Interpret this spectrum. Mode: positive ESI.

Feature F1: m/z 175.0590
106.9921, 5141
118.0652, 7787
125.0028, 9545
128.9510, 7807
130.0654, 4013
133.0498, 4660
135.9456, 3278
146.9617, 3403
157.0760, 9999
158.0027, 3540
Small ions: 133.0498 C5H9O4+. Retention time: 52 s.

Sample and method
Sample origin: Homo sapiens
MS platform: Q Exactive
Preparation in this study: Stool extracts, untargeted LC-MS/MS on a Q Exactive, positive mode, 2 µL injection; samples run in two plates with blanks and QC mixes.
Sample metadata: method: positive mode, Q Exactive; material: stool; clinical group: schizophrenia
Title: Schizophrenia and aging study
Keywords: Metabolomics, Stool, LC/MS
